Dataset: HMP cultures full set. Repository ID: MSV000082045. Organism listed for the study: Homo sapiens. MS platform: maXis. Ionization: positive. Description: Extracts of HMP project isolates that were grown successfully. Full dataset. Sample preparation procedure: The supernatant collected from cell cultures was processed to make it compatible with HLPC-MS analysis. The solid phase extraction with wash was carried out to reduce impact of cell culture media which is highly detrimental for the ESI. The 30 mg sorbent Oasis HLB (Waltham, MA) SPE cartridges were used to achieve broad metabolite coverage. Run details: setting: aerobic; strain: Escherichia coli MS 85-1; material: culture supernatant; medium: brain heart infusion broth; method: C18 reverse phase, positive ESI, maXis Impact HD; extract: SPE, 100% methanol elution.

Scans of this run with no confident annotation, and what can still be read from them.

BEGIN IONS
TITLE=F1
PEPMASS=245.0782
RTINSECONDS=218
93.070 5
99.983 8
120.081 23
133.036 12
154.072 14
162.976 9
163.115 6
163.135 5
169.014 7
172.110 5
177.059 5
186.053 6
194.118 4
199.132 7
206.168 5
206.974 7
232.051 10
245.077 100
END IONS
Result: Small ions: 93.070 C7H9+.

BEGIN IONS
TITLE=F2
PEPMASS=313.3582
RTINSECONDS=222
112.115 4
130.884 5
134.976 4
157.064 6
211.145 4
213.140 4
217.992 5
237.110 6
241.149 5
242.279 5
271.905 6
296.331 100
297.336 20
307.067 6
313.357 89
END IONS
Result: Ion C20H45N2+, likely [M+H]+ of C20H44N2; structure open. Class: Organonitrogen compounds.
Annotated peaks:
313.357: C20H45N2+ precursor
296.331: C20H42N+

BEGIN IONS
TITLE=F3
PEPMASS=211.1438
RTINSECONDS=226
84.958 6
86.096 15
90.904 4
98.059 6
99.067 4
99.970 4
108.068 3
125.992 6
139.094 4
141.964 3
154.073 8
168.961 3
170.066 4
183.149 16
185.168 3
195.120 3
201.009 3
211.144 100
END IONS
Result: Tentative composition C11H19N2O2+.
Candidates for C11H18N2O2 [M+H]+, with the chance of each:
0.10 Cyclo(proline-leucine), CC(C)CC1NC(=O)C2CCCN2C1=O
0.04 CCCCC1NC(=O)C2CCCN2C1=O
0.86 not listed
Annotated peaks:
211.144: C11H19N2O2+ precursor
183.149: C10H19N2O+
154.073: C7H10N2O2+•
108.068: C6H8N2+•
98.059: C5H8NO+
86.096: C5H12N+
